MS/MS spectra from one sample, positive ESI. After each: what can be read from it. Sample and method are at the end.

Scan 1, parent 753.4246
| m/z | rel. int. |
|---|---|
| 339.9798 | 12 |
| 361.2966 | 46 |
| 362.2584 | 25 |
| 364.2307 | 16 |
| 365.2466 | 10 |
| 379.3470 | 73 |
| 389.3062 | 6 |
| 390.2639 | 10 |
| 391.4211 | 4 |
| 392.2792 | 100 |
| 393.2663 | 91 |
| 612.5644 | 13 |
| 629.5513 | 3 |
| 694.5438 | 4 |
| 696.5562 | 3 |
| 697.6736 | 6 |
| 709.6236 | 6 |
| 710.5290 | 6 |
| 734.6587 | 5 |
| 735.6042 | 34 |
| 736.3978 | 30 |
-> Candidate ion formulas, none certain: C37H61N4O12+ (71% of fragment height). Losses from the precursor: NH3 to 736.3978. Eluted at 3639 s.

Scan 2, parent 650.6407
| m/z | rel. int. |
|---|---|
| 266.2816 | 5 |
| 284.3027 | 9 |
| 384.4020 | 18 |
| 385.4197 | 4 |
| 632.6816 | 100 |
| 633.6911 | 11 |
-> Tentative composition C42H84NO3+. Eluted at 3642 s.

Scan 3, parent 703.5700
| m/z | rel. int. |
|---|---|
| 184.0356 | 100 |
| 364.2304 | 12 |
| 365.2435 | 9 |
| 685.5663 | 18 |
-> Candidate ion formulas, none certain: C39H80N2O6P+ (92% of fragment height). Eluted at 3647 s.

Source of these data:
Organism or sample type: Homo sapiens
MS platform: LTQ Orbitrap Velos
Preparation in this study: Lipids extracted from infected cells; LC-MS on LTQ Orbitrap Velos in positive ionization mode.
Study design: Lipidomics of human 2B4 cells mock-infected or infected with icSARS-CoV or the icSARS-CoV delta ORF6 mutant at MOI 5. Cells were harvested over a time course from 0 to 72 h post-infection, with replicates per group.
Material: cells
Method: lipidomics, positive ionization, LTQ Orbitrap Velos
Strain: 2B4
Dose: MOI 5
Treatment: mock infection
Time: 12 h post-infection
Data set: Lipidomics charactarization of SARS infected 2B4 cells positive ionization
